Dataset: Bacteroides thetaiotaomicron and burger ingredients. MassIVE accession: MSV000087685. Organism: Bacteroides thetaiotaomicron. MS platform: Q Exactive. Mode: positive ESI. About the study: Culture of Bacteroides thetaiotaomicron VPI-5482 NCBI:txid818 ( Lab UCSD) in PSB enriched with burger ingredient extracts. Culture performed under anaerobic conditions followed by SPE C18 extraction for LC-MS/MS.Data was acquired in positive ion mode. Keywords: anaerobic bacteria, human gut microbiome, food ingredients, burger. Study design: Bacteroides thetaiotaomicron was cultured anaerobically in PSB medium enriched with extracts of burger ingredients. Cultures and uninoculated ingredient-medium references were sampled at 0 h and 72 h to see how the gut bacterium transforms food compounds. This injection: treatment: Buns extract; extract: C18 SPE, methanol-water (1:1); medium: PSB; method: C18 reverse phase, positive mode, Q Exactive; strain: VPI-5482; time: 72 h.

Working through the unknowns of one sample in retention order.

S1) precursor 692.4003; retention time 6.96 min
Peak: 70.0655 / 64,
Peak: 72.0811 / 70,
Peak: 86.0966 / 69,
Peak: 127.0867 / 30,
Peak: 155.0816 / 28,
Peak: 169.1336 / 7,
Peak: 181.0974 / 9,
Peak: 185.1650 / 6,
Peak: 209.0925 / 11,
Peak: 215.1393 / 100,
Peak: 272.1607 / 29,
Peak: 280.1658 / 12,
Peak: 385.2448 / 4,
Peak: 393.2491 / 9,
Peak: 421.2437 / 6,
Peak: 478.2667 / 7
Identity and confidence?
Assigned ions: 215.1393 C10H19N2O3+, 86.0966 C5H12N+, 72.0811 C4H10N+. Likely formula C33H53N7O9 ([M+H]+, ion C33H54N7O9+). Class: Polypeptides. Estimated probability 0.74.
Ranked candidates: CC(C)CC(NC(=O)C(NC(=O)C1CCCN1C(=O)C1CCC(=O)N1)C(C)C)C(=O)NCC(=O)N1CCCC1C(=O)NC(C(=O)O)C(C)C as [M+H]+ (in silico): 11%; CC(C)CC(NC(=O)C(NC(=O)C1CCCN1C(=O)C(N)CCC(=O)O)C(C)C)C(=O)NCC(=O)N1CCCC1C(=O)NC(C(=O)O)C(C)C as [M+H-H2O]+: 3%; CCC(C)C(NC(=O)C(NC(=O)C1CCCN1C(=O)C1CCC(=O)N1)C(C)C)C(=O)NCC(=O)N1CCCC1C(=O)NC(C(=O)O)C(C)C as [M+H]+ (in silico): 3%; something else: 83%

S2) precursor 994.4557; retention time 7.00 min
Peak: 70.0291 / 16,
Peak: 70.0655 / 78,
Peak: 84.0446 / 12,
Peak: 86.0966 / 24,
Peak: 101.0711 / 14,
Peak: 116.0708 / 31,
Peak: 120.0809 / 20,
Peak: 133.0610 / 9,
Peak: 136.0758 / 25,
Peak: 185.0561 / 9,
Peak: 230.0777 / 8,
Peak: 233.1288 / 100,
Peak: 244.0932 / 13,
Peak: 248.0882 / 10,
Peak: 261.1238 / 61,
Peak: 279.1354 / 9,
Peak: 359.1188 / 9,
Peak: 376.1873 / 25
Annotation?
By mass alone: 136.0758 C8H10NO+, 120.0809 C8H10N+, 116.0708 C5H10NO2+, 86.0966 C5H12N+, 70.0655 C4H8N+.

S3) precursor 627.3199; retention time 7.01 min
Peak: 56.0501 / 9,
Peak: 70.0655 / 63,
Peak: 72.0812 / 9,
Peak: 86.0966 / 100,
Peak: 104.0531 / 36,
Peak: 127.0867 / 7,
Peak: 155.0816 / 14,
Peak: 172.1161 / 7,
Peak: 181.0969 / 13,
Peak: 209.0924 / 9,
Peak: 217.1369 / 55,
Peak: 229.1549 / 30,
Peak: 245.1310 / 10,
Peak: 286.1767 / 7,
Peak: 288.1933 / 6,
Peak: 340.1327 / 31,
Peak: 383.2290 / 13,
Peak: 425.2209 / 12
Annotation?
Likely formula C28H46N6O8S ([M+H]+, ion C28H47N6O8S+). Class: Polypeptides. This scan alone may not settle the call. Estimated probability 0.84.
Ranked candidates for C28H46N6O8S [M+H]+: CCC(C)C(NC(=O)C(CCSC)NC(=O)C1CCCN1C(=O)C1CCC(=O)N1)C(=O)NCC(=O)NC(C(=O)O)C(C)C (in silico): 15%; something else: 85%

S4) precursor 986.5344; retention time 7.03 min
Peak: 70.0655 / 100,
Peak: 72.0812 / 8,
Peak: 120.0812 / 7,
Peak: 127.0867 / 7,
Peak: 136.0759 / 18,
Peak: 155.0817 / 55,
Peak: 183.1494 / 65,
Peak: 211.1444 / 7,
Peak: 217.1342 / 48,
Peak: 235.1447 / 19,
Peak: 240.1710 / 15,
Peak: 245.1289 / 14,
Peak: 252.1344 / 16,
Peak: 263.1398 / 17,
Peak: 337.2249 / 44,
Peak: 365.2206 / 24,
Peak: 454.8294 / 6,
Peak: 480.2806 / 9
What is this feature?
Fragment formulas: 365.2206 C19H25N8+, 235.1447 C13H19N2O2+, 217.1342 C13H17N2O+, 183.1494 C10H19N2O+, 155.0817 C7H11N2O2+, 70.0655 C4H8N+. [M+H]+ of C51H71N9O11; a weak lead is CCC(C)C(NC(=O)C1CCCN1C(=O)CNC(=O)C1CCCN1C(=O)C(Cc1ccccc1)NC(=O)C1CCCN1C(=O)C(Cc1ccc(O)cc1)NC(=O)C(N)C(C)C)C(=O)N1CCCC1C(=O)O or something close to it. Estimated probability 0.52.
Ranked candidates for C51H71N9O11 [M+H]+: CCC(C)C(NC(=O)C1CCCN1C(=O)CNC(=O)C1CCCN1C(=O)C(Cc1ccccc1)NC(=O)C1CCCN1C(=O)C(Cc1ccc(O)cc1)NC(=O)C(N)C(C)C)C(=O)N1CCCC1C(=O)O: 35%; something else: 65%

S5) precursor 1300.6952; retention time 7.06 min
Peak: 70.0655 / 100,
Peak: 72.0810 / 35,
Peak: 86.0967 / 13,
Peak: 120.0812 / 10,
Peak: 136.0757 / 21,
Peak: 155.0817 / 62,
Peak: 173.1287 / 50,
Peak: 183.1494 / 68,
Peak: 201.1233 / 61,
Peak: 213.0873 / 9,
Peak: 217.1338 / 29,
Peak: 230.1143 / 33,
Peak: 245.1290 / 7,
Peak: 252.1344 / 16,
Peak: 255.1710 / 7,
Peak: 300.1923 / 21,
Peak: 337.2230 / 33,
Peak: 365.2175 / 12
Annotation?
Ion formula probably C64H94N13O16+. Estimated probability 0.59.

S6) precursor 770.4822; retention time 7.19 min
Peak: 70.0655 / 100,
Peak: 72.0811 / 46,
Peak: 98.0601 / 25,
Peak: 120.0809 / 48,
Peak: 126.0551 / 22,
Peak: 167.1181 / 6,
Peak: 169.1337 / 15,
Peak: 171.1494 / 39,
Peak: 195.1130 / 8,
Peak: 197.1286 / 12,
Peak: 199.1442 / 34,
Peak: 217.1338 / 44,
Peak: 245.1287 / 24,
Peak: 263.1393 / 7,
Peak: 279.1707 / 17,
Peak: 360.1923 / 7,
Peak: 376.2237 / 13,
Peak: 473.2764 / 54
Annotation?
Likely formula C40H63N7O8 ([M+H]+, ion C40H64N7O8+). Class: Polypeptides. Estimated probability 0.86.
Ranked candidates for C40H63N7O8 [M+H]+: CC(C)CC(NC(=O)C(Cc1ccccc1)NC(=O)C1CCCN1C(=O)C1CCCN1C(=O)C(NC(=O)C(NC(=O)C(N)C(C)C)C(C)C)C(C)C)C(=O)O (in silico): 13%; CCC(C)C(NC(=O)C(Cc1ccccc1)NC(=O)C1CCCN1C(=O)C1CCCN1C(=O)C(NC(=O)C(NC(=O)C(N)C(C)C)C(C)C)C(C)C)C(=O)O (in silico): 3%; something else: 84%

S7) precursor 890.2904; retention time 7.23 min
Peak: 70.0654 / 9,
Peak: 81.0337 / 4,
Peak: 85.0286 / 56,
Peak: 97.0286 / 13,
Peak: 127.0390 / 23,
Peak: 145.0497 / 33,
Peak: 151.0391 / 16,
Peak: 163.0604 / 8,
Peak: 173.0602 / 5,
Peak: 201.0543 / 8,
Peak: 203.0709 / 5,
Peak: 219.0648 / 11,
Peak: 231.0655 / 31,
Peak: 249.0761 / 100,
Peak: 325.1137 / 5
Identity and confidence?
By mass alone: 145.0497 C6H9O4+, 127.0390 C6H7O3+, 97.0286 C5H5O2+, 85.0286 C4H5O2+, 70.0654 C4H8N+.

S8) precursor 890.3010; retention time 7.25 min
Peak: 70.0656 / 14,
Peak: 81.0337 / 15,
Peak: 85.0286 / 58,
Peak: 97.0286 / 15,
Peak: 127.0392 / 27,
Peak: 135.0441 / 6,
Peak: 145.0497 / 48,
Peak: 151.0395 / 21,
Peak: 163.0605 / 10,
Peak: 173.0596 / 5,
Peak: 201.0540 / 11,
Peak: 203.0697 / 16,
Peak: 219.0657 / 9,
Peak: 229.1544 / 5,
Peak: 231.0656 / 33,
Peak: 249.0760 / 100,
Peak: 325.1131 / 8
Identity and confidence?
By mass alone: 145.0497 C6H9O4+, 127.0392 C6H7O3+, 97.0286 C5H5O2+, 85.0286 C4H5O2+, 81.0337 C5H5O+.

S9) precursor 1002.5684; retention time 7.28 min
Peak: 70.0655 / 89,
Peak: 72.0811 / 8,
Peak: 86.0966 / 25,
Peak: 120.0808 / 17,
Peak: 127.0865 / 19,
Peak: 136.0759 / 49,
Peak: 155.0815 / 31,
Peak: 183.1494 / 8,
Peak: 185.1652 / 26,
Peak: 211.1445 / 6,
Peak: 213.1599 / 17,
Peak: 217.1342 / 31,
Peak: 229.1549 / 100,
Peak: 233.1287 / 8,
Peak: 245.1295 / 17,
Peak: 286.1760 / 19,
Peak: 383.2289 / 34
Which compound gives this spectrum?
Fragment formulas: 229.1549 C11H21N2O3+, 217.1342 C13H17N2O+, 185.1652 C10H21N2O+, 155.0815 C7H11N2O2+, 136.0759 C8H10NO+, 70.0655 C4H8N+. Likely formula C52H75N9O11 ([M+H]+, ion C52H76N9O11+). Estimated probability 0.78.

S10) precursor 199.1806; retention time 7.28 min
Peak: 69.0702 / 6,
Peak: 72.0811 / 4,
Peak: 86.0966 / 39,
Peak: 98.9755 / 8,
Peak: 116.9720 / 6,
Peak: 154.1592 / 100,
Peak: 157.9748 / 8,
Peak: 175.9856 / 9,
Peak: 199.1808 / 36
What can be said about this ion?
Mass differences fit CH3NO to 154.1592. Fragment formulas: 154.1592 C10H20N+, 86.0966 C5H12N+, 69.0702 C5H9+. Ion formula probably C11H23N2O+. Possibly formed in the source. Estimated probability 0.76.

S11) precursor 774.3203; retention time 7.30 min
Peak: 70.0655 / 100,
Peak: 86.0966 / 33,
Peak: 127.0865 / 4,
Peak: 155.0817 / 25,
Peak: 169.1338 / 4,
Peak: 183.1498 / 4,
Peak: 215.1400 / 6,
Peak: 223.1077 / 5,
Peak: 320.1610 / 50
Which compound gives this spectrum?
By mass alone: 155.0817 C7H11N2O2+, 86.0966 C5H12N+, 70.0655 C4H8N+.

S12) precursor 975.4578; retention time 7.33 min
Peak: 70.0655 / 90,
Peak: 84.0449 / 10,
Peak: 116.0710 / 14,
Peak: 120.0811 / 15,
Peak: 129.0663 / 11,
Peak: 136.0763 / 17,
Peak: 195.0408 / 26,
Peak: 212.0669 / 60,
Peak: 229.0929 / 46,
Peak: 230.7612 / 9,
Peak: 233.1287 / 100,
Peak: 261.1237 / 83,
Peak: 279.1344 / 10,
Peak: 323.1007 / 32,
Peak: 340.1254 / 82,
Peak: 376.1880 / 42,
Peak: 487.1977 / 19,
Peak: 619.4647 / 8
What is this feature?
Main product ions: 233.1287 C13H17N2O2+, 70.0655 C4H8N+. Likely formula C47H62N10O13 ([M+H]+, ion C47H63N10O13+). Class: Polypeptides. Estimated probability 0.86.

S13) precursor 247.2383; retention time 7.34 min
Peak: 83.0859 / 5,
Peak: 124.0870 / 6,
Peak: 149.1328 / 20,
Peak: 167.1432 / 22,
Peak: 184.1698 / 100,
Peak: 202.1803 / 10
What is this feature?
Ranked ion formulas (unconfirmed): C13H31N2O2+ 0.13.

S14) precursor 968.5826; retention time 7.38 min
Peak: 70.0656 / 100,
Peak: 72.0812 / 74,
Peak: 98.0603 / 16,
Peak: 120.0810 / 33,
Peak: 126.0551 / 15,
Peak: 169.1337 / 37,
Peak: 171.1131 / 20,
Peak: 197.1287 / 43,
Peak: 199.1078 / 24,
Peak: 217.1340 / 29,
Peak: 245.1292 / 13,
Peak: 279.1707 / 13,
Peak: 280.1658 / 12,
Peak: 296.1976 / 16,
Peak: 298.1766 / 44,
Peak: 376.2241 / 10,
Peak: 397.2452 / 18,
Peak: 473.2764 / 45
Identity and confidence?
Fragments: 298.1766 C14H24N3O4+, 197.1287 C10H17N2O2+, 72.0812 C4H10N+, 70.0656 C4H8N+. [M+H]+ of C49H77N9O11; a weak lead is CC(C)CC(NC(=O)C(Cc1ccccc1)NC(=O)C1CCCN1C(=O)C1CCCN1C(=O)C(NC(=O)C(NC(=O)C(NC(=O)C1CCCN1C(=O)C(N)C(C)O)C(C)C)C(C)C)C(C)C)C(=O)O or something close to it. Class: Polypeptides. Estimated probability 0.51.
Ranked candidates for C49H77N9O11 [M+H]+: CC(C)CC(NC(=O)C(Cc1ccccc1)NC(=O)C1CCCN1C(=O)C1CCCN1C(=O)C(NC(=O)C(NC(=O)C(NC(=O)C1CCCN1C(=O)C(N)C(C)O)C(C)C)C(C)C)C(C)C)C(=O)O: 29%; something else: 71%

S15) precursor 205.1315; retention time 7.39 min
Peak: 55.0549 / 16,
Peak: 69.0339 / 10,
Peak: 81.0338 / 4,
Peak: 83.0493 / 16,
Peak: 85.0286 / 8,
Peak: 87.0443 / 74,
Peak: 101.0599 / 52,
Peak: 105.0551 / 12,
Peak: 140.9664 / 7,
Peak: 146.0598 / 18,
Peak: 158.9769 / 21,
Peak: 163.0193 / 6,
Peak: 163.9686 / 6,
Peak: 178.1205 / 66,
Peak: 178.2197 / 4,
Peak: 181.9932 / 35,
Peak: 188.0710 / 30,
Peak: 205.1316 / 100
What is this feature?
Mass differences fit HCN to 178.1205. Composition C10H18N2NaO+; not identified further. This ion alone may not settle the call. Some main peaks are unassigned, so the spectrum may be mixed.

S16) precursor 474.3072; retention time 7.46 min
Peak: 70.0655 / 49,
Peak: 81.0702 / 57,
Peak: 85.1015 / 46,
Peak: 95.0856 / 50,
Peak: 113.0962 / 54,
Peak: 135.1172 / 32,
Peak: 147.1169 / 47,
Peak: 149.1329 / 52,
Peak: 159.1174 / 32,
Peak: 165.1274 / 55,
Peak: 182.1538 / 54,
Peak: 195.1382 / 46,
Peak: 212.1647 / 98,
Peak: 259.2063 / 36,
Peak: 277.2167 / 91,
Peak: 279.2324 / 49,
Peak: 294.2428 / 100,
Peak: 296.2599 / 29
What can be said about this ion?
Mass differences fit C6H12O6 to 294.2428. Fragment formulas: 294.2428 C18H32NO2+, 277.2167 C18H29O2+, 212.1647 C12H22NO2+, 81.0702 C6H9+. Ion formula probably C24H44NO8+. Estimated probability 0.70.

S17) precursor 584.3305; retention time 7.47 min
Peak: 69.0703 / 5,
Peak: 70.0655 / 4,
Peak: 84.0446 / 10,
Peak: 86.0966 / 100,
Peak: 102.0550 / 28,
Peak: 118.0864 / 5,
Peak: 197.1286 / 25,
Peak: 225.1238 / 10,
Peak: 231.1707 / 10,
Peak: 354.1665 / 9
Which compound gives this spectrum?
Assigned ions: 231.1707 C11H23N2O3+, 225.1238 C11H17N2O3+, 197.1286 C10H17N2O2+, 102.0550 C4H8NO2+, 86.0966 C5H12N+, 84.0446 C4H6NO+. Likely formula C27H45N5O9 ([M+H]+, ion C27H46N5O9+). Estimated probability 0.85.
Ranked candidates for C27H45N5O9 [M+H]+: CCC(C)C(NC(=O)C1CCC(=O)N1)C(=O)NC(CCC(=O)O)C(=O)NC(C(=O)NC(C(=O)O)C(C)C)C(C)CC (in silico): 15%; something else: 85%

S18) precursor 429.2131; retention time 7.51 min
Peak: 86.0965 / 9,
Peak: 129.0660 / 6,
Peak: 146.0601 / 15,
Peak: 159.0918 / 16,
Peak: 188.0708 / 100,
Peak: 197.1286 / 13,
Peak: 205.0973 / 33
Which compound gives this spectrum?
Likely formula C22H28N4O5 ([M+H]+, ion C22H29N4O5+). Estimated probability 0.82.
Ranked candidates for C22H28N4O5 [M+H]+: CCC(C)C(NC(=O)C1CCC(=O)N1)C(=O)NC(Cc1c[nH]c2ccccc12)C(=O)O (in silico): 14%; something else: 86%

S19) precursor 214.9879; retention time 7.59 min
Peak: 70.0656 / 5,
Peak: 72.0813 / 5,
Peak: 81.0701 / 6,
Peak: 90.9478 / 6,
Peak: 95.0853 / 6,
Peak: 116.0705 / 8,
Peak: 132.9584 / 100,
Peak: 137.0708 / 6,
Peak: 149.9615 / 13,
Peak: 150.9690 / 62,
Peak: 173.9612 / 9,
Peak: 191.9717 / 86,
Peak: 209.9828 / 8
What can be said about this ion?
Likely inorganic or metal-containing ion. Estimated probability 0.80.

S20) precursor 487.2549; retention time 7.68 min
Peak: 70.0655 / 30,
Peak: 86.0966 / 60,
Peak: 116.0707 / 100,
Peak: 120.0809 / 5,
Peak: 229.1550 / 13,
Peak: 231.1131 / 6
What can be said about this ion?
Main product ions: 229.1550 C11H21N2O3+, 116.0707 C5H10NO2+, 86.0966 C5H12N+, 70.0655 C4H8N+. Ion formula probably C25H35N4O6+. Estimated probability 0.66.
Ranked candidates for C25H34N4O6 [M+H]+: CC(C)CC(NC(=O)C(Cc1ccccc1)NC(=O)C1CCC(=O)N1)C(=O)N1CCCC1C(=O)O (in silico): 14%; something else: 86%

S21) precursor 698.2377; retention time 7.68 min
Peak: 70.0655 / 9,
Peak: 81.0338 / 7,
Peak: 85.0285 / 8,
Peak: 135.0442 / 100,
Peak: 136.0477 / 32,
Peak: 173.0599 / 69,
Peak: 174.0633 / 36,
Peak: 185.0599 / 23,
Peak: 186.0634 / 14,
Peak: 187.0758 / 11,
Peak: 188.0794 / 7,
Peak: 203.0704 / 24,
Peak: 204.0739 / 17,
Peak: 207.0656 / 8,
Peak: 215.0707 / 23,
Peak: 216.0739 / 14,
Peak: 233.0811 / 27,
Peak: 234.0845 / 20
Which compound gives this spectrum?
By mass alone: 85.0285 C4H5O2+, 81.0338 C5H5O+, 70.0655 C4H8N+.

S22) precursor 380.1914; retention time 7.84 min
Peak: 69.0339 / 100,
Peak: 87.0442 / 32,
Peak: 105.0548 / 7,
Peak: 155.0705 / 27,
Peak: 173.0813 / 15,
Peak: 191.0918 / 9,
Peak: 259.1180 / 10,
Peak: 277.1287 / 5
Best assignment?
Peaks explained: 259.1180 C12H19O6+, 191.0918 C8H15O5+, 173.0813 C8H13O4+, 155.0705 C8H11O3+, 87.0442 C4H7O2+, 69.0339 C4H5O+. [M+NH4]+ of C16H26O9, probably CC(O)CC(=O)OC(C)CC(=O)OC(C)CC(=O)OC(C)CC(=O)O. Class: Carboxylic acids and derivatives. Estimated probability 0.78.
Ranked candidates for C16H26O9 [M+NH4]+: CC(O)CC(=O)OC(C)CC(=O)OC(C)CC(=O)OC(C)CC(=O)O: 78%; something else: 22%

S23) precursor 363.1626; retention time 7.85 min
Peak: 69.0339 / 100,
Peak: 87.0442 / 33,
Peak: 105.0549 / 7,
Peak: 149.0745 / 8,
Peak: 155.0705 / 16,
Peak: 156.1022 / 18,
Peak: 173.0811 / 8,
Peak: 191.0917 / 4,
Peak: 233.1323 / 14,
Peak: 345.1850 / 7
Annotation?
By mass alone: 173.0811 C8H13O4+, 156.1022 C8H14NO2+, 155.0705 C8H11O3+, 87.0442 C4H7O2+, 69.0339 C4H5O+.

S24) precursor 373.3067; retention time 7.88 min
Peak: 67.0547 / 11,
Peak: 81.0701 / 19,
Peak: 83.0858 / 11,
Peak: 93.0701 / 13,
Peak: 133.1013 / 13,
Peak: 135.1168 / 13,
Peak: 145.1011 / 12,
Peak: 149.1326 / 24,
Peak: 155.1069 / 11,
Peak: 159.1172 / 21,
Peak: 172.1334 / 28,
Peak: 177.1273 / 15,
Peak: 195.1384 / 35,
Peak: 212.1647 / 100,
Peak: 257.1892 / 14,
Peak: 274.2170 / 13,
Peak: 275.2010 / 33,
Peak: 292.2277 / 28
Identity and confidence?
Ranked ion formulas (unconfirmed): C20H41N2O4+ 0.62. Assuming C20H41N2O4+: main product ions: 292.2277 C18H30NO2+, 212.1647 C12H22NO2+, 195.1384 C12H19O2+, 172.1334 C9H18NO2+, 159.1172 C12H15+, 149.1326 C11H17+.

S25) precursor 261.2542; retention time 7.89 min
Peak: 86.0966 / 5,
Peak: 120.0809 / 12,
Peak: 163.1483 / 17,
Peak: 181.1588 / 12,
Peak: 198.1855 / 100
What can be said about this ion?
Peaks explained: 198.1855 C12H24NO+, 86.0966 C5H12N+. Ion formula probably C14H33N2O2+. Estimated probability 0.69.
